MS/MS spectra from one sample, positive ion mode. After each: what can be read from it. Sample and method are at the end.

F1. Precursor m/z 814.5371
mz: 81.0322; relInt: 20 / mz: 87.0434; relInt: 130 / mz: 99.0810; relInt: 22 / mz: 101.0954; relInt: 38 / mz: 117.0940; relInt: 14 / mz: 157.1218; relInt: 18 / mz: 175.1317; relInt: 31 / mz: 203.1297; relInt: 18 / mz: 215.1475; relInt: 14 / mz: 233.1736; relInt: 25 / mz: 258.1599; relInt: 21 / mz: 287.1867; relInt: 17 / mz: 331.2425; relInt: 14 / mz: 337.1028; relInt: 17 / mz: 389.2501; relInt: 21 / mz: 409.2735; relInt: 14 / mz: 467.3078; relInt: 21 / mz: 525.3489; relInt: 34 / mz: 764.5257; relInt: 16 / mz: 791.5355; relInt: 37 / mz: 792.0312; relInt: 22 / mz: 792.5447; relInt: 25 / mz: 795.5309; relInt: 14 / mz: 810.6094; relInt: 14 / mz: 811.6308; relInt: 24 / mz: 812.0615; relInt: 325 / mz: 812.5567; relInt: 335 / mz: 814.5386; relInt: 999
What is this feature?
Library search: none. No confident formula. Small ions: 157.1218 C9H17O2+, 101.0954 C6H13O+, 87.0434 C4H7O2+. Retention 543 s.

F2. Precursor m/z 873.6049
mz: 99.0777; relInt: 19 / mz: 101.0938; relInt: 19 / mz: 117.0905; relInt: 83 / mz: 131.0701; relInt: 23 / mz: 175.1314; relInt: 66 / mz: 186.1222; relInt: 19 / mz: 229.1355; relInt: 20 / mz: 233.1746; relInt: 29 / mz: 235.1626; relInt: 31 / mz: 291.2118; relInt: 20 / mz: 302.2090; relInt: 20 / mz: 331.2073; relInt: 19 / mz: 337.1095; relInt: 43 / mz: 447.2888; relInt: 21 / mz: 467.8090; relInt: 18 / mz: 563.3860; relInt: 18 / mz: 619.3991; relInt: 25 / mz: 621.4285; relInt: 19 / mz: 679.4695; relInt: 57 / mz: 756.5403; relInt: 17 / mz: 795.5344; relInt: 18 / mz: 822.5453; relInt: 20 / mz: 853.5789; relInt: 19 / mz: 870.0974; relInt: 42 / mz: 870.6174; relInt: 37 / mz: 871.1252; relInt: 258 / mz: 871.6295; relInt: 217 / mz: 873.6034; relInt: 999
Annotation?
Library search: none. No confident formula. Small ions: 131.0701 C6H11O3+, 117.0905 C6H13O2+. Retention 544 s.

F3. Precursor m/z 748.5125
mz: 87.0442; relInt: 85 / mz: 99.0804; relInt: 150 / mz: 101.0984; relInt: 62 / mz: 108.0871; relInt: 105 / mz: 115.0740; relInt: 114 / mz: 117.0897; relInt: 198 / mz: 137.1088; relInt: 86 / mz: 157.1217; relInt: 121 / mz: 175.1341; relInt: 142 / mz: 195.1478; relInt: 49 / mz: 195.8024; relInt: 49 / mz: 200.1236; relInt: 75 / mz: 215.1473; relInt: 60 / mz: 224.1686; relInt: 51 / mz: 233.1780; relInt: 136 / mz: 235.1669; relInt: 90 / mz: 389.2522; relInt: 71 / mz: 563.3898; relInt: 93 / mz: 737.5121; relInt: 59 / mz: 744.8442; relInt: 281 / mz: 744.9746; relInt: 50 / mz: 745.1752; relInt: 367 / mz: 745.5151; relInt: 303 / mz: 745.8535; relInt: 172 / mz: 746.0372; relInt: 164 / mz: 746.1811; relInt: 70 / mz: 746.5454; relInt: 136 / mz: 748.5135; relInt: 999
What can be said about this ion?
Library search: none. No confident formula. Small ions: 157.1217 C9H17O2+, 99.0804 C6H11O+, 87.0442 C4H7O2+. Retention 544 s.

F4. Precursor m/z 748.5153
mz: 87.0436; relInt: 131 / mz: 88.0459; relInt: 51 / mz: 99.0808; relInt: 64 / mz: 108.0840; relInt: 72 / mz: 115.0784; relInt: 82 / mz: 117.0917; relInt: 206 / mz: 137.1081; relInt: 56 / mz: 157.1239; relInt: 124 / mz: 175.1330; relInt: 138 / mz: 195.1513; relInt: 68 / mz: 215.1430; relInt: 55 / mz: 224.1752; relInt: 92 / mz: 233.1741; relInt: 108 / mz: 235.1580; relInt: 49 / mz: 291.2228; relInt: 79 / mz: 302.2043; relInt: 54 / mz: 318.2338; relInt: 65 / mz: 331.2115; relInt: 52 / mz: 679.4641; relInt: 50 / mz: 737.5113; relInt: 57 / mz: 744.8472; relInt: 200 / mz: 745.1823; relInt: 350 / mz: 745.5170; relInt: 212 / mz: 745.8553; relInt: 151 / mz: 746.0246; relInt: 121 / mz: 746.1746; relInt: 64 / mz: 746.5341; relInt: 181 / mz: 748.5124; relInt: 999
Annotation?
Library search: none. No confident formula. Small ions: 99.0808 C6H11O+, 87.0436 C4H7O2+. Retention 545 s.

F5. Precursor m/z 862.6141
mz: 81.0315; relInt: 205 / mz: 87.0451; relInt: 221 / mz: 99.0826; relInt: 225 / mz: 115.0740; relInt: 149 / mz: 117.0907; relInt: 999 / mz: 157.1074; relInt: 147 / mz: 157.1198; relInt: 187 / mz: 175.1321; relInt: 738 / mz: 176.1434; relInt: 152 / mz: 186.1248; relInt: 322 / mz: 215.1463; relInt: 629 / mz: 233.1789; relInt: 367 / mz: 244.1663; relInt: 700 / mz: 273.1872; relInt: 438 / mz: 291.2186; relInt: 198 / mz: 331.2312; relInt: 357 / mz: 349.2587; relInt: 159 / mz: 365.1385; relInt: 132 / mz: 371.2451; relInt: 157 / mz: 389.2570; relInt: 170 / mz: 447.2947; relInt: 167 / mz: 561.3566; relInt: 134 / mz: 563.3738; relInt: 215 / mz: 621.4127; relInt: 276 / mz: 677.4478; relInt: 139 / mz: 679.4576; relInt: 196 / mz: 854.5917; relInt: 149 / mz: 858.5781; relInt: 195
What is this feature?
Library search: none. No confident formula. Small ions: 117.0907 C6H13O2+. Retention 546 s.

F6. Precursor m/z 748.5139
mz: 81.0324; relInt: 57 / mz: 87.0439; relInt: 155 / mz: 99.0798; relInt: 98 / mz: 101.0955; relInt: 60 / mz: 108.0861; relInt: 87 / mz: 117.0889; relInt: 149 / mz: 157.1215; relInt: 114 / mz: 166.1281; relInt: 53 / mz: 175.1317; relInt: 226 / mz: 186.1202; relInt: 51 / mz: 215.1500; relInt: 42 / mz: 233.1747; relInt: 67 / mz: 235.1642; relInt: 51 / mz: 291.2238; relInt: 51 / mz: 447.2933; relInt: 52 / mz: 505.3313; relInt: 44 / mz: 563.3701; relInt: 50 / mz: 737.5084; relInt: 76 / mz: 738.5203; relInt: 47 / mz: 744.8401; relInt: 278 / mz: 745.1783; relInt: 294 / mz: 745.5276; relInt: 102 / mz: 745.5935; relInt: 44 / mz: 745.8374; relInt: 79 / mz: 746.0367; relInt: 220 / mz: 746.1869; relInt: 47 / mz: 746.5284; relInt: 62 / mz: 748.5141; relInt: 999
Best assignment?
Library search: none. No confident formula. Small ions: 157.1215 C9H17O2+, 101.0955 C6H13O+, 99.0798 C6H11O+, 87.0439 C4H7O2+. Retention 546 s.

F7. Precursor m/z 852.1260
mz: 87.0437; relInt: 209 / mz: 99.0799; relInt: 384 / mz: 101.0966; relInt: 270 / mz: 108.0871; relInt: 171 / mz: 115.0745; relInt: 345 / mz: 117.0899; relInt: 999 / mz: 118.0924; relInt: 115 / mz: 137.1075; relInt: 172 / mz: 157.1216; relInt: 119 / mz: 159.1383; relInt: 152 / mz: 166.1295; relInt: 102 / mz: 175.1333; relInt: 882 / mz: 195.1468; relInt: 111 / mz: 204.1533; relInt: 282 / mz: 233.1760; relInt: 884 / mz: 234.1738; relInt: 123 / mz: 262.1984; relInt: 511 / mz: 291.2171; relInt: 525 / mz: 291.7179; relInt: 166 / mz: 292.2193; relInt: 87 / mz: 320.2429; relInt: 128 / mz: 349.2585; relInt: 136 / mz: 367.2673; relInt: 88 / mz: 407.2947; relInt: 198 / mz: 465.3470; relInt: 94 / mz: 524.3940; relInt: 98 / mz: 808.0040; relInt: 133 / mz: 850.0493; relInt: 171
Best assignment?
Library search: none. No confident formula. Small ions: 157.1216 C9H17O2+, 137.1075 C8H13N2+, 99.0799 C6H11O+, 87.0437 C4H7O2+. Retention 550 s.

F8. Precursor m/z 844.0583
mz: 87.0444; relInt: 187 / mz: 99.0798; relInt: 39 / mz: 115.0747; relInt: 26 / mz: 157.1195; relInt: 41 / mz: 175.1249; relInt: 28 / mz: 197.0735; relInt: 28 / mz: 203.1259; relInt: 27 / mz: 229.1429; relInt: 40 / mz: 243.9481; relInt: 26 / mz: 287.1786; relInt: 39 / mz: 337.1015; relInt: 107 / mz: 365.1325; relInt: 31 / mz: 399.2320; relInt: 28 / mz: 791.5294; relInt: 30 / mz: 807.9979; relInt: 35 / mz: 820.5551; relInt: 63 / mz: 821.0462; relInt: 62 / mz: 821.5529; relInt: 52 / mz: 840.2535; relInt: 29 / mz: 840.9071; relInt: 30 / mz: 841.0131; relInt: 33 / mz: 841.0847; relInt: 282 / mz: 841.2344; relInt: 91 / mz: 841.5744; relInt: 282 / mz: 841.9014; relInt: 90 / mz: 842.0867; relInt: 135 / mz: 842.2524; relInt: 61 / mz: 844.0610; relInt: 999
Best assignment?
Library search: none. No confident formula. Small ions: 115.0747 C6H11O2+, 99.0798 C6H11O+, 87.0444 C4H7O2+. Retention 550 s.

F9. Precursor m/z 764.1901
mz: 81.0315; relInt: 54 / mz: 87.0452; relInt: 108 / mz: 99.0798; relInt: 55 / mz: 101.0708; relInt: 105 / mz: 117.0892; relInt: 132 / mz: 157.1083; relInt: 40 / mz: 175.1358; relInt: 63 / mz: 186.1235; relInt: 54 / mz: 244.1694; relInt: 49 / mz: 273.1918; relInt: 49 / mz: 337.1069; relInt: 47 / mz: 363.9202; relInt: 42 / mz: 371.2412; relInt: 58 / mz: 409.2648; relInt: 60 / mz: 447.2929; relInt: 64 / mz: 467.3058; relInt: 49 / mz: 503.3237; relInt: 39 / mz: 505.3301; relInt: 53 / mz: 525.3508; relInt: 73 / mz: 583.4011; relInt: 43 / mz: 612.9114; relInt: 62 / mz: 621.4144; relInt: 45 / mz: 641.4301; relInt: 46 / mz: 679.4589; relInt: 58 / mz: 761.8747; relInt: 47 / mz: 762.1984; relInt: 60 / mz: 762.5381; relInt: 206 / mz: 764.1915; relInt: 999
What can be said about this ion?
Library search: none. No confident formula. Small ions: 157.1083 C6H13N4O+, 101.0708 C4H9N2O+, 99.0798 C6H11O+. Retention 550 s.

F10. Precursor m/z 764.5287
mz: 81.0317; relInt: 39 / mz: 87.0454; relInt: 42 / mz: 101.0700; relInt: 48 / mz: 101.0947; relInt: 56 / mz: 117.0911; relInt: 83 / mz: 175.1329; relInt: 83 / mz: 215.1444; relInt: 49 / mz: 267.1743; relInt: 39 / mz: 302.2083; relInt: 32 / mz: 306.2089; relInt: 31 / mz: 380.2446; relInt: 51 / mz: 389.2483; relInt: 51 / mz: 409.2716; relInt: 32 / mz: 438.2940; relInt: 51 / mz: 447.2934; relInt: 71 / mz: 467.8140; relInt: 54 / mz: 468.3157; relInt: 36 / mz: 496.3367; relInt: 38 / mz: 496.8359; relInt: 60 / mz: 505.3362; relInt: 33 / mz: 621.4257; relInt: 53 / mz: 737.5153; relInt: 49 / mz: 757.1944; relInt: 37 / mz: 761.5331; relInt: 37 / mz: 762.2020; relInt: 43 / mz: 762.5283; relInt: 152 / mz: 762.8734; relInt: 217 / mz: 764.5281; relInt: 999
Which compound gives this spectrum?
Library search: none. No confident formula. Losses from the precursor: HCN to 737.5153. Small ions: 117.0911 C6H13O2+. Retention 551 s.

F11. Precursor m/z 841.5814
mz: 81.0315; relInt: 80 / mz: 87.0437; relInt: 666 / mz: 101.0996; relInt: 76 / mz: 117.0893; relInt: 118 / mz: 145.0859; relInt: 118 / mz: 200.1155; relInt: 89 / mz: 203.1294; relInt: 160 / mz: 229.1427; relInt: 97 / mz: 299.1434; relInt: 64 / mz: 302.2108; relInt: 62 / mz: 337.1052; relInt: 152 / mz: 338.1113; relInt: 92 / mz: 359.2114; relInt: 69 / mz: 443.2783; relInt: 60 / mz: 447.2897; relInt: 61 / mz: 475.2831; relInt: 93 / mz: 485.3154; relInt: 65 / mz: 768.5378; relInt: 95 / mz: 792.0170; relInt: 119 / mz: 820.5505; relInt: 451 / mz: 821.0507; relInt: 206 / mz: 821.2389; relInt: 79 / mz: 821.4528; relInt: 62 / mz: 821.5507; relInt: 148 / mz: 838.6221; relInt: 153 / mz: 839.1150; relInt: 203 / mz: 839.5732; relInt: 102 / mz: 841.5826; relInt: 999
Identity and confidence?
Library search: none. No confident formula. Small ions: 145.0859 C7H13O3+, 87.0437 C4H7O2+. Retention 551 s.

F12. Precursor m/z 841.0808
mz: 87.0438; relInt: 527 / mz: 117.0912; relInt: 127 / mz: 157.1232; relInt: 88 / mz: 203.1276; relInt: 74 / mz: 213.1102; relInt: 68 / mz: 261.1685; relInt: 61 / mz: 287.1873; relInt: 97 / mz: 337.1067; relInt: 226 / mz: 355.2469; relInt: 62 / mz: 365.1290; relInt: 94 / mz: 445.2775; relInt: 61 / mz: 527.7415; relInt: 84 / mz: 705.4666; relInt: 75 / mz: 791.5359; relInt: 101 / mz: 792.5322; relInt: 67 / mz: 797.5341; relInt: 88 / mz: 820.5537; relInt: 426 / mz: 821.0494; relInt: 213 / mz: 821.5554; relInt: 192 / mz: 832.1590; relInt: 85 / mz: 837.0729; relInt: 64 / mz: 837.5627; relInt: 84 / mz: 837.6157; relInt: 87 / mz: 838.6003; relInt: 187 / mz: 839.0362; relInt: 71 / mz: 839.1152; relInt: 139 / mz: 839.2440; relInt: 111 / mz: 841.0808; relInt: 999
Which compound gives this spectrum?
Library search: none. No confident formula. Small ions: 117.0912 C6H13O2+, 87.0438 C4H7O2+. Retention 552 s.

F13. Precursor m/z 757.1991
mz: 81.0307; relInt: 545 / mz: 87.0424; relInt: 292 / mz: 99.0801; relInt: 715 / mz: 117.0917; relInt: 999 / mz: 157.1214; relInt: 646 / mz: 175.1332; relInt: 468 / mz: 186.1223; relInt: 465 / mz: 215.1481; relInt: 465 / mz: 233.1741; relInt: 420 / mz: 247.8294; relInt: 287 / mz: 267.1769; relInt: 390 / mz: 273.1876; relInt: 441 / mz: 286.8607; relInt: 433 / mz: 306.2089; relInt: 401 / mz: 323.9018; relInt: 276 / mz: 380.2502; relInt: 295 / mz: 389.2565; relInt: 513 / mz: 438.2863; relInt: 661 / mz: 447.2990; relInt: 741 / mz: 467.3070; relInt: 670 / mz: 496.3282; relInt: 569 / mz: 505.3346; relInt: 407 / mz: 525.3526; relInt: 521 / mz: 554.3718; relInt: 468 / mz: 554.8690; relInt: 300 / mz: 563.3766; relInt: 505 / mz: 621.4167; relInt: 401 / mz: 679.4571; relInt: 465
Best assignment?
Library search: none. No confident formula. Small ions: 99.0801 C6H11O+. Retention 552 s.

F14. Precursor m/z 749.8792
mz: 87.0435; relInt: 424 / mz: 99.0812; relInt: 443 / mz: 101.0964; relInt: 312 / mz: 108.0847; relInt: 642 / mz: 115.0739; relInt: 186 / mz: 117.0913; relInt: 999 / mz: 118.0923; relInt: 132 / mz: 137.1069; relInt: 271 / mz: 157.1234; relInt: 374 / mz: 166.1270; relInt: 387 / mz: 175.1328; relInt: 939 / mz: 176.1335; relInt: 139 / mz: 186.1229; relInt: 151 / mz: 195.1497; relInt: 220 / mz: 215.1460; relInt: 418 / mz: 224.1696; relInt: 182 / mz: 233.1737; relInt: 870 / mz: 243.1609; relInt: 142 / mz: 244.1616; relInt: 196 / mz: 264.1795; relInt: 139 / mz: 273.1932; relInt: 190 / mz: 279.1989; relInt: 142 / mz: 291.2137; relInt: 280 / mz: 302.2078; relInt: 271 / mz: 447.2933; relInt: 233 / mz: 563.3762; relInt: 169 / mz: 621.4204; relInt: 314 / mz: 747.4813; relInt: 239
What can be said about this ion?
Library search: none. No confident formula. Small ions: 137.1069 C8H13N2+, 117.0913 C6H13O2+, 101.0964 C6H13O+, 87.0435 C4H7O2+. Retention 553 s.

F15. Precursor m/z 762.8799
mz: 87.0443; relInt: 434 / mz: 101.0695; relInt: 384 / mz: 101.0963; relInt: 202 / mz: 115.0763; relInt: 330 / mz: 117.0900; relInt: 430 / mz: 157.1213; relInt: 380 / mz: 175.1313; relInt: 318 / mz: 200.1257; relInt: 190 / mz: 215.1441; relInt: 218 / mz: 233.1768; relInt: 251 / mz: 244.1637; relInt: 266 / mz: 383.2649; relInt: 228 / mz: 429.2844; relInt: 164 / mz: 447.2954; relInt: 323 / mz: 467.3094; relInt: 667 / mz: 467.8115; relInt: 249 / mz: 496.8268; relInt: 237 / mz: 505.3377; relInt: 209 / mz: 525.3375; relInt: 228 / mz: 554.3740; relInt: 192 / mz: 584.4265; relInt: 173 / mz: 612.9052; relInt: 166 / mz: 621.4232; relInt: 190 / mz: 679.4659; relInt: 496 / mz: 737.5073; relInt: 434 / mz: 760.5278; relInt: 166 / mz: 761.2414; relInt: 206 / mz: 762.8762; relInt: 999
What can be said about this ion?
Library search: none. No confident formula. Small ions: 101.0963 C6H13O+, 87.0443 C4H7O2+. Retention 553 s.

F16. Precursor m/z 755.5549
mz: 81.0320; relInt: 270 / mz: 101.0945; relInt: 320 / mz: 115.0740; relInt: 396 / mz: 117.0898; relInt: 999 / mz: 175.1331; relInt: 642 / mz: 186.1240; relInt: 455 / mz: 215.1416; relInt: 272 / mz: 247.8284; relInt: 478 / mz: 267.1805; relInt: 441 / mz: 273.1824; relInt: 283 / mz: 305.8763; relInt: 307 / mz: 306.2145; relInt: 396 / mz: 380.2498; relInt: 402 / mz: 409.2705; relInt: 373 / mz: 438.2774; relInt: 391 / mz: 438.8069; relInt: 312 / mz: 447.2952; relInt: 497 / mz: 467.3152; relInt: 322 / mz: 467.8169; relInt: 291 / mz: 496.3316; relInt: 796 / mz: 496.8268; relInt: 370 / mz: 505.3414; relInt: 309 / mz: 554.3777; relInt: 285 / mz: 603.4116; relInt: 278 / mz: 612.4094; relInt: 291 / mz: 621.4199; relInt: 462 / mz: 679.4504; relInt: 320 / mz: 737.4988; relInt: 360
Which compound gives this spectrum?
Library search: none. No confident formula. Retention 553 s.

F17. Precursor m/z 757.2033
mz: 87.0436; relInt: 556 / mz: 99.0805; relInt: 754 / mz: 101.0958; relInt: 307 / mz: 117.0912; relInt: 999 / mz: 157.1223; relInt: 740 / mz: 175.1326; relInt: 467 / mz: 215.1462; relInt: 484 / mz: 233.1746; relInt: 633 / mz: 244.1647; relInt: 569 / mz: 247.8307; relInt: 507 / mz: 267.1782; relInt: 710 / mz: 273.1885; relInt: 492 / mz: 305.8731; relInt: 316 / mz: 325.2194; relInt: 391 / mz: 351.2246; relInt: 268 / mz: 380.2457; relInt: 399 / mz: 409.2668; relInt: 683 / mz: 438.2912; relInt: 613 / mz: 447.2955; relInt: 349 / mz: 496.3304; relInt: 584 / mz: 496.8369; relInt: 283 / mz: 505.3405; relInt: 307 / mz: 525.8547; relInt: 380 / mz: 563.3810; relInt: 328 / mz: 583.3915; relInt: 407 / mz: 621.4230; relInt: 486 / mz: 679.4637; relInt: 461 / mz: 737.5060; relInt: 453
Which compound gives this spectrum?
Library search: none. No confident formula. Small ions: 157.1223 C9H17O2+, 117.0912 C6H13O2+, 101.0958 C6H13O+, 99.0805 C6H11O+, 87.0436 C4H7O2+. Retention 554 s.

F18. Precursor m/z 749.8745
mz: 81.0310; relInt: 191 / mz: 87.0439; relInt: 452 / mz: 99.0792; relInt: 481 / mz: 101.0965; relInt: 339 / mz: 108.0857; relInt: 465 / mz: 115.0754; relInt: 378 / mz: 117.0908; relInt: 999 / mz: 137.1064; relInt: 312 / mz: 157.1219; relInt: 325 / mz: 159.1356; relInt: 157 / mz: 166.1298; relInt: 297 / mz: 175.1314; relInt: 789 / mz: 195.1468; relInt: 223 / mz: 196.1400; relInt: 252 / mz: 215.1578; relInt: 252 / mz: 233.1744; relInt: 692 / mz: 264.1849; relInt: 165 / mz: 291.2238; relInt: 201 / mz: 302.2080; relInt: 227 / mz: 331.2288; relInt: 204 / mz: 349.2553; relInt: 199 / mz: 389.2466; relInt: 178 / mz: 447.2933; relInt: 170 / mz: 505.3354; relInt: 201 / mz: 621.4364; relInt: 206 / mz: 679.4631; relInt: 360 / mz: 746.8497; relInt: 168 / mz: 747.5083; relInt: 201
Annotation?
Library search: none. No confident formula. Small ions: 157.1219 C9H17O2+, 117.0908 C6H13O2+, 115.0754 C6H11O2+, 87.0439 C4H7O2+. Retention 554 s.

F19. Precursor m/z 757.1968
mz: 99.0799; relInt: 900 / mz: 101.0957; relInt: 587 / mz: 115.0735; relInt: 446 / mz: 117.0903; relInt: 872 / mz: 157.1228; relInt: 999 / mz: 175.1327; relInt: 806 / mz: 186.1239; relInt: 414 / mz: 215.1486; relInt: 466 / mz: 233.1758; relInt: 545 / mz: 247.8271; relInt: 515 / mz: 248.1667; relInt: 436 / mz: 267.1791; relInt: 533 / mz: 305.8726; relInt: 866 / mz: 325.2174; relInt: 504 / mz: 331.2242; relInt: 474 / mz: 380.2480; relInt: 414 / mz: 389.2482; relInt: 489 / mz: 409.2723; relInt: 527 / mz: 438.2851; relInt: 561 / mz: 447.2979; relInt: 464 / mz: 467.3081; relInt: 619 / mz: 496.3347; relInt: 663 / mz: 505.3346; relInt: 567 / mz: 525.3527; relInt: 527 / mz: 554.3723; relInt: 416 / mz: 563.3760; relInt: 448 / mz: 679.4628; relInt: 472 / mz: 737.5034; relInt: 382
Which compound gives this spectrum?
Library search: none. No confident formula. Small ions: 117.0903 C6H13O2+, 101.0957 C6H13O+, 99.0799 C6H11O+. Retention 556 s.

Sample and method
Sample origin: Homo sapiens
MS platform: maXis
Study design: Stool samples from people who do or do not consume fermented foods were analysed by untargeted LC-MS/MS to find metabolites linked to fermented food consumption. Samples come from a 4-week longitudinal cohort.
Material: feces
Dataset: Danone fermentation study
